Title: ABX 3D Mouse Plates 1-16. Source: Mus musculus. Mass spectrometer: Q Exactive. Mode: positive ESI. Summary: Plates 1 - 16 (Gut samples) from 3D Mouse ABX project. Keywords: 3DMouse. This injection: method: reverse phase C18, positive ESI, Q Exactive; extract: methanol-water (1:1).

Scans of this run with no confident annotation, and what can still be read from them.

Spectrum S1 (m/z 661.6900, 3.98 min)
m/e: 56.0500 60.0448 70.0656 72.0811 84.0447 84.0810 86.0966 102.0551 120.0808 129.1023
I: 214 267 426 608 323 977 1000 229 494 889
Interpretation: Small ions: 129.1023 C6H13N2O+, 120.0808 C8H10N+, 102.0551 C4H8NO2+, 86.0966 C5H12N+, 84.0810 C5H10N+, 84.0447 C4H6NO+, 72.0811 C4H10N+, 70.0656 C4H8N+, 60.0448 C2H6NO+, 56.0500 C3H6N+. Possible markers: 120.0808 (phenylalanine immonium), 86.0966 (leucine or isoleucine immonium), 84.0810 (lysine or pipecolate immonium).

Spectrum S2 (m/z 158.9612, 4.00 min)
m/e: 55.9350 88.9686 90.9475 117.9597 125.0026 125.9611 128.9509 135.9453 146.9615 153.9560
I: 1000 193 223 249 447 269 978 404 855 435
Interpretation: Likely inorganic or metal-containing ion.

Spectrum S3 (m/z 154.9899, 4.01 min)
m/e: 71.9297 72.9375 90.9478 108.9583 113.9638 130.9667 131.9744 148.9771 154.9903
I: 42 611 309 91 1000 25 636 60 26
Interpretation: Likely inorganic or metal-containing ion.

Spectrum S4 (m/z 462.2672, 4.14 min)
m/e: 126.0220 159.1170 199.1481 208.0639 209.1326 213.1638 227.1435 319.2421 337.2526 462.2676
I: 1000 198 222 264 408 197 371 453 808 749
assignment: [C2H8NO3S+] [C12H15+] [C15H19+] [C7H14NO4S+] [C16H17+] [C16H21+] [C16H19O+] [C24H31+] [C24H33O+] [precursor]
Interpretation: Ion formula probably C26H40NO4S+. Possibly formed in the source.

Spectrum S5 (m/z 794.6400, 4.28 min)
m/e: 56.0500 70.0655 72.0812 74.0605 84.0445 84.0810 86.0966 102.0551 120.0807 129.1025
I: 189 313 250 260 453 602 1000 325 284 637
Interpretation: Small ions: 129.1025 C6H13N2O+, 120.0807 C8H10N+, 102.0551 C4H8NO2+, 86.0966 C5H12N+, 84.0810 C5H10N+, 84.0445 C4H6NO+, 74.0605 C3H8NO+, 72.0812 C4H10N+, 70.0655 C4H8N+, 56.0500 C3H6N+. Possible markers: 120.0807 (phenylalanine immonium), 86.0966 (leucine or isoleucine immonium), 84.0810 (lysine or pipecolate immonium).

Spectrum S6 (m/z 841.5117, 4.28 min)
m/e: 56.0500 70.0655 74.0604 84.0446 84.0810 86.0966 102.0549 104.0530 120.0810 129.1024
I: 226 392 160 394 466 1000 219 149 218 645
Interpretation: Small ions: 129.1024 C6H13N2O+, 120.0810 C8H10N+, 102.0549 C4H8NO2+, 86.0966 C5H12N+, 84.0810 C5H10N+, 84.0446 C4H6NO+, 74.0604 C3H8NO+, 70.0655 C4H8N+, 56.0500 C3H6N+. Possible markers: 120.0810 (phenylalanine immonium), 86.0966 (leucine or isoleucine immonium), 84.0810 (lysine or pipecolate immonium).

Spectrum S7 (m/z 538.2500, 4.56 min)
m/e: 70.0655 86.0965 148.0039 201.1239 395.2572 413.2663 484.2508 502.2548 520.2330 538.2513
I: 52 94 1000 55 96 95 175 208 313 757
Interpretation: Small ions: 86.0965 C5H12N+, 70.0655 C4H8N+.

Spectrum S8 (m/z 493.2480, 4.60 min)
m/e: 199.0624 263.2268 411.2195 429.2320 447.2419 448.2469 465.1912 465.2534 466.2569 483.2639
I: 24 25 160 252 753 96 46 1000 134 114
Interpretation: Precursor loses CO to 465.2534, CH2O2 to 447.2419, CH2O2 + H2O to 429.2320.

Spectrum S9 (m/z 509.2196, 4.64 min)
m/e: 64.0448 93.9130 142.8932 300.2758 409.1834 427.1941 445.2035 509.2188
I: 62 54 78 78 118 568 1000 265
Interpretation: Formula candidates: C26H37O8S+ (67% of fragment height); C20H38NaO13+ (67% of fragment height). Precursor loses CH2O2 + H2O to 445.2035.

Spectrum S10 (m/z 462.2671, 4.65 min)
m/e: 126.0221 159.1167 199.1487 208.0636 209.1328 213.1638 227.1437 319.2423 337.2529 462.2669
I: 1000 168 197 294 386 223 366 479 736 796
assignment: [C2H8NO3S+] [C12H15+] [C15H19+] [C7H14NO4S+] [C16H17+] [C16H21+] [C16H19O+] [C24H31+] [C24H33O+] [precursor]
Interpretation: Ion formula probably C26H40NO4S+.

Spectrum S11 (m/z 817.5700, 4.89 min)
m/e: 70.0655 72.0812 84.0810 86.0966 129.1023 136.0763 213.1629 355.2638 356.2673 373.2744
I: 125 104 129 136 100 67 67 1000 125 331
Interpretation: Small ions: 136.0763 C8H10NO+, 129.1023 C6H13N2O+, 86.0966 C5H12N+, 84.0810 C5H10N+, 72.0812 C4H10N+, 70.0655 C4H8N+.

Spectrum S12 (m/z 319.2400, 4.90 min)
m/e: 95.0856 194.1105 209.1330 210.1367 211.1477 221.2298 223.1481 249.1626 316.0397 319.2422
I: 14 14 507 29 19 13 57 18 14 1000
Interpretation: Formula candidates: C22H32Na+ (61% of fragment height).

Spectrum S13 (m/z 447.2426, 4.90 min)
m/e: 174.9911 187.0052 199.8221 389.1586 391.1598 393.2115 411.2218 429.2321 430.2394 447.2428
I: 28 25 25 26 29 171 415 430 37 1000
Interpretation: Ion formula probably C28H32FN2O2+. A better scan would help confirm this.

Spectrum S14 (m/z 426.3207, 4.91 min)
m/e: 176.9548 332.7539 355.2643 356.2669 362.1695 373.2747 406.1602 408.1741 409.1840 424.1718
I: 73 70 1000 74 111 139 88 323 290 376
assignment: - - [C24H35O2+] - - [C24H37O3+] - - - -
Interpretation: [M+NH4]+ of C24H40O5; best candidate, uncertain: Muricholic acid, CC(CCC(=O)O)C1CCC2C3C(O)C(O)C4CC(O)CCC4(C)C3CCC12C. Class: Steroids and steroid derivatives. A better scan would help confirm this.
Possible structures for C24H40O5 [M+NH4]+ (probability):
Muricholic acid, CC(CCC(=O)O)C1CCC2C3C(O)C(O)C4CC(O)CCC4(C)C3CCC12C (0.67)
CC(CCC(=O)O)C1CCC2C3C(O)CC4CC(O)CCC4(C)C3C(O)CC12C (0.04)
something else (0.29)

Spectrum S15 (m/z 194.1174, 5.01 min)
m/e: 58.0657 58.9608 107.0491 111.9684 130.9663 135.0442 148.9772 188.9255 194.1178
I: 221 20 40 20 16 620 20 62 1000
assignment: [C3H8N+] - [C7H7O+] - - [C8H7O2+] - - [precursor]
Interpretation: [M]+ of C11H16NO2; best candidate, uncertain: (4-carboxyphenyl)methyl-trimethylazanium, C[N+](C)(C)Cc1ccc(C(=O)O)cc1.
Possible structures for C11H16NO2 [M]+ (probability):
(4-carboxyphenyl)methyl-trimethylazanium, C[N+](C)(C)Cc1ccc(C(=O)O)cc1 (0.57)
(3-carboxyphenyl)methyl-trimethylazanium, C[N+](C)(C)Cc1cccc(C(=O)O)c1 (0.06)
something else (0.37)

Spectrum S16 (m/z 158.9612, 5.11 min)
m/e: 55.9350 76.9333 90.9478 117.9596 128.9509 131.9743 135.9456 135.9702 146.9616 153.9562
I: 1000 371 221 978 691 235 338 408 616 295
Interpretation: Likely inorganic or metal-containing ion.

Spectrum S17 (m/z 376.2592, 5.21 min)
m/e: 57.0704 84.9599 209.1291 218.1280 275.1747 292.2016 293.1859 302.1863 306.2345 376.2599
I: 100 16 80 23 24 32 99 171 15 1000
assignment: [C4H9+ from *C(C)(C)C] - [C11H17N2O2+] - [C16H23N2O2+ from *c1cc(NC(=O)C(C)(C)C)cc(NC(=O)C(C)(C)C)c1] [C16H26N3O2+ from *Nc1cc(NC(=O)C(C)(C)C)cc(NC(=O)C(C)(C)C)c1] [C16H25N2O3+] [C17H24N3O2+] - [precursor]
Interpretation: Likely CC(C)(C)C(=O)Nc1cc(NC(=O)C(C)(C)C)cc(NC(=O)C(C)(C)C)c1 (C21H33N3O3, [M+H]+).
Possible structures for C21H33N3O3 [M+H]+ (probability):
CC(C)(C)C(=O)Nc1cc(NC(=O)C(C)(C)C)cc(NC(=O)C(C)(C)C)c1 (0.75)
something else (0.25)

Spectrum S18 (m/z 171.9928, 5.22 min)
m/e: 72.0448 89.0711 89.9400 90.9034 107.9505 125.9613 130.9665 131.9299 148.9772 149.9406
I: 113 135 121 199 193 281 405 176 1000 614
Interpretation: Likely inorganic or metal-containing ion.

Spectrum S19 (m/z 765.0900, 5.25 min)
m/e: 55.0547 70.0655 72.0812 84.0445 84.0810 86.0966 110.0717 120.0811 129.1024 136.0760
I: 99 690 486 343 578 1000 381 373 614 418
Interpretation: Small ions: 136.0760 C8H10NO+, 129.1024 C6H13N2O+, 120.0811 C8H10N+, 110.0717 C5H8N3+, 86.0966 C5H12N+, 84.0810 C5H10N+, 84.0445 C4H6NO+, 72.0812 C4H10N+, 70.0655 C4H8N+, 55.0547 C4H7+. Possible markers: 136.0760 (tyrosine immonium), 120.0811 (phenylalanine immonium), 110.0717 (histidine immonium).

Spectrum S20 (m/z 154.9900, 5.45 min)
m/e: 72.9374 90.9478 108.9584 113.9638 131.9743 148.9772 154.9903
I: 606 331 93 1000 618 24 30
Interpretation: Likely inorganic or metal-containing ion.

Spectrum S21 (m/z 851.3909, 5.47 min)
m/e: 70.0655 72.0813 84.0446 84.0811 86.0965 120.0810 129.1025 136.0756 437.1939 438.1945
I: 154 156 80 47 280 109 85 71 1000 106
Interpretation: Small ions: 136.0756 C8H10NO+, 129.1025 C6H13N2O+, 120.0810 C8H10N+, 86.0965 C5H12N+, 84.0446 C4H6NO+, 72.0813 C4H10N+, 70.0655 C4H8N+. Possible markers: 86.0965 (leucine or isoleucine immonium), 70.0655 (proline immonium).

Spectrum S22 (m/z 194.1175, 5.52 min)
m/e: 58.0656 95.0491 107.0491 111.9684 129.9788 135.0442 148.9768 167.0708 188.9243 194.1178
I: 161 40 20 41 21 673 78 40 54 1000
assignment: [C3H8N+] [C6H7O+] - - - [C8H7O2+] - - - [precursor]
Interpretation: [M]+ of C11H16NO2; best candidate, uncertain: (4-carboxyphenyl)methyl-trimethylazanium, C[N+](C)(C)Cc1ccc(C(=O)O)cc1. A better scan would help confirm this.
Possible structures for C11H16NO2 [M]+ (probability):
(4-carboxyphenyl)methyl-trimethylazanium, C[N+](C)(C)Cc1ccc(C(=O)O)cc1 (0.62)
(3-carboxyphenyl)methyl-trimethylazanium, C[N+](C)(C)Cc1cccc(C(=O)O)c1 (0.03)
something else (0.35)

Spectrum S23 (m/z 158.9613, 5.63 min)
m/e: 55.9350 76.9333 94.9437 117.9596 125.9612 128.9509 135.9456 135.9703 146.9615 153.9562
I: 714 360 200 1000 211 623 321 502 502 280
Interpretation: Likely inorganic or metal-containing ion.

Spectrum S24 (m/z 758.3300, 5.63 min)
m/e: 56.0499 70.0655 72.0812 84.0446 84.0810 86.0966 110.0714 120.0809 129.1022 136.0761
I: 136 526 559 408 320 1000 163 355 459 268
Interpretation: Small ions: 136.0761 C8H10NO+, 129.1022 C6H13N2O+, 120.0809 C8H10N+, 110.0714 C5H8N3+, 86.0966 C5H12N+, 84.0810 C5H10N+, 84.0446 C4H6NO+, 72.0812 C4H10N+, 70.0655 C4H8N+, 56.0499 C3H6N+. Possible markers: 136.0761 (tyrosine immonium), 120.0809 (phenylalanine immonium), 110.0714 (histidine immonium).

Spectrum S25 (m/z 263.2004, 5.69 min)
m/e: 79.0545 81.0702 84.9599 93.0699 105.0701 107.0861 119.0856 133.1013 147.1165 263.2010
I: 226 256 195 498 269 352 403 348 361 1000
assignment: [C6H7+] [C6H9+] - [C7H9+] [C8H9+] [C8H11+] [C9H11+] [C10H13+] [C11H15+] [precursor]
Interpretation: A weak lead: FA 17:3;O, C17H28O3, [M+H-H2O]+.

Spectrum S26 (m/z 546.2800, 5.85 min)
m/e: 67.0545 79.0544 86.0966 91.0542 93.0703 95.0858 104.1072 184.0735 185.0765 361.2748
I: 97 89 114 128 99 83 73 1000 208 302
assignment: [C5H7+] [C6H7+] [C5H12N+] [C7H7+] [C7H9+] [C7H11+] [C5H14NO+] [C5H15NO4P+] - [C23H37O3+]
Interpretation: A weak lead: LPS 20:4, C26H44NO9P, [M+H]+.

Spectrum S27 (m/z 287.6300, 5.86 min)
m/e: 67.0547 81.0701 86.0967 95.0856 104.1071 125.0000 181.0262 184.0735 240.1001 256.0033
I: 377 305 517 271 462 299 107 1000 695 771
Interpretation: Small ions: 86.0967 C5H12N+, 81.0701 C6H9+, 67.0547 C5H7+.

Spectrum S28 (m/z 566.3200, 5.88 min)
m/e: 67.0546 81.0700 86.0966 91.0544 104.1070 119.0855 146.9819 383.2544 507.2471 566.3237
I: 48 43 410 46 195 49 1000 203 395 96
assignment: [C5H7+] [C6H9+] [C5H12N+] [C7H7+] [C5H14NO+] [C9H11+] [C2H5NaO4P+] - [C25H41NaO7P+] [precursor]
Interpretation: Likely formula C28H50NO7P ([M+Na]+, ion C28H50NNaO7P+).

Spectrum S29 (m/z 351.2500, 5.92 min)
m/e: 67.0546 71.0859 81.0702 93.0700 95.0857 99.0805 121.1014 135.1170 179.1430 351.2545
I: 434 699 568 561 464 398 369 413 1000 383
assignment: [C5H7+] [C5H11+] [C6H9+] [C7H9+] [C7H11+] [C6H11O+] [C9H13+] [C10H15+] [C12H19O+] [precursor]
Interpretation: Likely the lipid MG 16:1 (C19H36O4, [M+Na]+). This ion alone may not settle the call.

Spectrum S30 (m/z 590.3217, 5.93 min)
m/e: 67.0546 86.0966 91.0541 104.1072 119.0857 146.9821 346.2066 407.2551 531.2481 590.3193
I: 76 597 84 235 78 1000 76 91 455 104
assignment: [C5H7+] [C5H12N+] [C7H7+] [C5H14NO+] [C9H11+] [C2H5NaO4P+] - - [C27H41NaO7P+] [precursor]
Interpretation: A weak lead: LPC 22:6, C30H50NO7P, [M+Na]+.
